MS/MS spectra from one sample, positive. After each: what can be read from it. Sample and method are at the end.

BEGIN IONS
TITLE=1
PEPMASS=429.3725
107.0857 5 C8H11+
137.0948 6 C9H13O+
149.0946 17 C10H13O+
151.0750 6 C9H11O2+
163.1120 14 C11H15O+
165.0908 100 C10H13O2+
166.0938 16
175.1080 5
177.0912 15 C11H13O2+
177.1259 4 C12H17O+
178.0943 4
187.1096 4
191.1057 18 C12H15O2+
205.1220 18 C13H17O2+
219.1359 11
233.1549 9
427.3384 5
429.3724 21 C29H49O2+ precursor
END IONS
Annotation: Best ion formula, uncertain: C29H49O2+. Estimated probability 0.58. Elutes at 10.5 min.
Candidates, with the chance of each: Cc1c(C)c2c(c(C)c1O)C=CC(C)(CCCC(C)CCCC(C)CCCC(C)C)O2 as [M+H]+ 30%; Tocopherylquinone, CC1=C(C)C(=O)C(CCC(C)(O)CCCC(C)CCCC(C)CCCC(C)C)=C(C)C1=O as [M+H-H2O]+ 7%; other 63%

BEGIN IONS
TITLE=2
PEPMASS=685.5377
109.1031 3
127.1078 2
263.2369 5 C18H31O+
383.3132 9 C23H43O4+
405.2977 8 C25H41O4+
463.3727 7
464.3787 3
485.3606 4 C31H49O4+
519.4401 6 C33H59O4+
520.4446 4 C33H60O4+•
541.4176 4
547.4696 9 C35H63O4+
561.4919 5
589.5162 8 C38H69O4+
590.4799 2
590.5225 2
683.4298 2
685.5381 100 C43H73O6+ precursor
END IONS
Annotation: Best ion formula, uncertain: C43H73O6+. A better scan would help confirm this. Estimated probability 0.56. Elutes at 10.5 min.

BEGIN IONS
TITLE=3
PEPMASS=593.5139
95.0849 6 C7H11+
109.1004 7 C8H13+
123.1163 5 C9H15+
239.2362 8 C16H31O+
245.2266 7 C18H29+
257.2460 4 C16H33O2+
263.2372 13 C18H31O+
313.2733 100 C19H37O3+
314.2773 21
337.2733 76 C21H37O3+
338.2770 18
575.5037 25 C37H67O4+
576.5062 11
END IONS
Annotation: Best ion formula, uncertain: C37H69O5+. Elutes at 10.6 min.

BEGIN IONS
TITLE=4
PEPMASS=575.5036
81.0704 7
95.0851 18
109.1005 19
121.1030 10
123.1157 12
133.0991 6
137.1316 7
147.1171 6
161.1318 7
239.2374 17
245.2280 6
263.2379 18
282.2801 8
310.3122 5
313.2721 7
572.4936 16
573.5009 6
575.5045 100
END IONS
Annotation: Best ion formula, uncertain: C37H67O4+. A better scan would help confirm this. Elutes at 10.6 min.

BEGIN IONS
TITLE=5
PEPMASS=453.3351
187.0358 100 C9H8NaO3+
188.0411 13
205.0504 6
453.3321 15 C28H46NaO3+ precursor
END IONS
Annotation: Best ion formula, uncertain: C28H46NaO3+. Estimated probability 0.58. Elutes at 10.7 min.
Candidates for C28H46O3 [M+Na]+, with the chance of each: Cc1c(O)cc2c(c1C=O)OC(C)(CCCC(C)CCCC(C)CCCC(C)C)CC2 11%; Cc1cc(O)c(C=O)c2c1OC(C)(CCCC(C)CCCC(C)CCCC(C)C)CC2 10%; CC(=O)c1c(O)ccc2c1OC(C)(CCCC(C)CCCC(C)CCCC(C)C)CC2 6%; CC(=O)c1cc2c(cc1O)OC(C)(CCCC(C)CCCC(C)CCCC(C)C)CC2 4%; other 69%

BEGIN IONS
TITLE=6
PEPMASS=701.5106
95.0866 4
109.1005 5 C8H13+
183.0398 8
239.2356 8 C16H31O+
263.2375 9
313.2730 10 C19H37O3+
337.2726 7 C21H37O3+
575.5042 100 C37H67O4+
576.5063 44
577.5128 8
600.4979 5
601.5174 7 C39H69O4+
603.5334 10 C39H71O4+
698.4839 10
698.9839 9
699.4819 4
END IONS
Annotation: [M+H]+ of C39H73O8P; a weak lead is CCCCCC=CCC=CCCCCCCCC(=O)OCC(COP(=O)(O)OCC)OC(=O)CCCCCCCCCCCCCCC or something close to it. Likely class: Glycerophospholipids. Estimated probability 0.53. Elutes at 10.7 min.
Candidates for C39H73O8P [M+H]+, with the chance of each: 1-palmitoyl-2-linoleoyl-glycero-3-phosphoethanol, CCCCCC=CCC=CCCCCCCCC(=O)OC(COC(=O)CCCCCCCCCCCCCCC)COP(=O)(O)OCC 30%; CCCCCC=CCC=CCCCCCCCC(=O)OCC(COP(=O)(O)OCC)OC(=O)CCCCCCCCCCCCCCC 14%; CCCCCC=CCC=CCCCCCCCCCC(=O)OC(COC(=O)CCCCCCCCCCCCC)COP(=O)(O)OCC 4%; CCCCCCCC=CCCCCCCCC(=O)OCC(COP(=O)(O)OCC)OC(=O)CCCCCCCC=CCCCCCCC 3%; other 49%

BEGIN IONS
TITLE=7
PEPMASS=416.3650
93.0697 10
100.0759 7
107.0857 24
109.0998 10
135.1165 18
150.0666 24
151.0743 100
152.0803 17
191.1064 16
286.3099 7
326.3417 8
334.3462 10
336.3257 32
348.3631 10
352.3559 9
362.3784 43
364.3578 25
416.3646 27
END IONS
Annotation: Fragments with one fitting formula: 135.1165 C10H15+, 107.0857 C8H11+, 100.0759 C5H10NO+, 93.0697 C7H9+. Elutes at 10.9 min.

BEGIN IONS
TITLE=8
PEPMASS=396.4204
88.0762 2 C4H10NO+
144.1376 19 C8H18NO+
145.1407 2
186.1838 1 C11H24NO+
284.2965 1
396.4201 100 C26H54NO+ precursor
END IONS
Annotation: Ion C26H54NO+, likely [M+H]+ of C26H53NO; structure open. Likely class: Fatty Acyls. Estimated probability 0.84. Elutes at 10.9 min.
Candidates for C26H53NO [M+H]+, with the chance of each: N-octadecyloctanamide, CCCCCCCCCCCCCCCCCCNC(=O)CCCCCCC 30%; CCCCCCCCCCCCCCCCCCNC(=O)C(CCC)CCC (in silico) 5%; other 65%

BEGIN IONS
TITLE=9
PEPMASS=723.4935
148.9968 100 C2H7NaO4P+
167.0071 6 C2H9NaO5P+
263.2380 5
443.2529 7
467.2520 13 C23H41NaO6P+
575.5044 34 C37H67O4+
576.5050 14
577.5092 9
597.4846 63
598.4889 22
599.4952 8
601.5199 6
615.4943 5
723.4926 87 C39H73NaO8P+ precursor
END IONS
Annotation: [M+Na]+ of C39H73O8P; a weak lead is CCCCCC=CCC=CCCCCCCCC(=O)OCC(COP(=O)(O)OCC)OC(=O)CCCCCCCCCCCCCCC or something close to it. Likely class: Glycerophospholipids. Estimated probability 0.53. Elutes at 10.9 min.
Candidates for C39H73O8P [M+Na]+, with the chance of each: 1-palmitoyl-2-linoleoyl-glycero-3-phosphoethanol, CCCCCC=CCC=CCCCCCCCC(=O)OC(COC(=O)CCCCCCCCCCCCCCC)COP(=O)(O)OCC 30%; CCCCCC=CCC=CCCCCCCCC(=O)OCC(COP(=O)(O)OCC)OC(=O)CCCCCCCCCCCCCCC 20%; CCCCCC=CCC=CCCCCCCCC(=O)OC(COC(=O)C(C)CCCCCCCCCCCCC)COP(=O)(O)OCC 4%; other 46%

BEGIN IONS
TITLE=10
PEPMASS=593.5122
85.1011 5 C6H13+
95.0863 16
109.1040 9
137.1287 5
245.2266 7 C18H29+
263.2333 9
313.2202 5
313.2728 100 C19H37O3+
314.2753 27
337.2730 60 C21H37O3+
338.2774 22
339.2914 11
575.5042 21 C37H67O4+
576.5017 11
591.5037 6
END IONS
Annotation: Ion C37H69O5+, likely [M+H]+ of C37H68O5; structure open. Likely class: Glycerolipids. A better scan would help confirm this. Estimated probability 0.84. Elutes at 11.2 min.

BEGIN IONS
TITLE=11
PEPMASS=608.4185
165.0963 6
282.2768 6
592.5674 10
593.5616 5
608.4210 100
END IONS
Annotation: Best ion formula, uncertain: C36H60NNaO3P+. Another ion of the same compound would help confirm this. Elutes at 11.2 min.

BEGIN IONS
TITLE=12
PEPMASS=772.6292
184.0721 18 C9H12O4+•
264.2677 10 C18H34N+
282.2787 23 C18H36NO+
328.3217 12 C20H42NO2+
574.5582 8
592.5670 100 C38H74NO3+
593.5689 41
594.5713 9
610.5776 31 C38H76NO4+
611.5834 17
END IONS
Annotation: Ion C44H86NO9+, likely [M+H]+ of C44H85NO9; structure open. Likely class: Sphingolipids. Estimated probability 0.99. Elutes at 11.2 min.

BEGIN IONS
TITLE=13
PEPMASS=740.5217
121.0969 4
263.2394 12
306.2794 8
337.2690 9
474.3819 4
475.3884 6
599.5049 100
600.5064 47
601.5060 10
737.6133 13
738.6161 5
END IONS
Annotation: Best ion formula, uncertain: C39H76NNaO8P+. A better scan would help confirm this. Elutes at 11.4 min.

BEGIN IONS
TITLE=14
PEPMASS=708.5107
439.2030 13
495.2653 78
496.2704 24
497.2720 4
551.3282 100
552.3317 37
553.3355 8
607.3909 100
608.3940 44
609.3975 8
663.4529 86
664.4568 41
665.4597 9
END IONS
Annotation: Candidate ion formulas, none certain: C44H71NO4P+ 0.09. Mass differences fit C2H7N to 663.4529. Elutes at 11.8 min.

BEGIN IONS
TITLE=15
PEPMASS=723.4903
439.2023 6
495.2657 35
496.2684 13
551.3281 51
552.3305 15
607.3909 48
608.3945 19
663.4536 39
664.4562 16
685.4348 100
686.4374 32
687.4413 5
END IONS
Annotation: Best ion formula, uncertain: C39H73NaO8P+. A better scan would help confirm this. Much of the strong signal is not assigned to this ion. Elutes at 11.8 min.

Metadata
Source given for the study: food metagenome
MS platform: maXis
Material: beverage
Method: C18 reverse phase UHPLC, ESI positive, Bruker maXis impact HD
Extract: ethanol-water (9:1)
Food category: beverage_nonalcoholic
Setting: liquid
Study: GFOP - Food - Beverage - Data set 1
Keywords: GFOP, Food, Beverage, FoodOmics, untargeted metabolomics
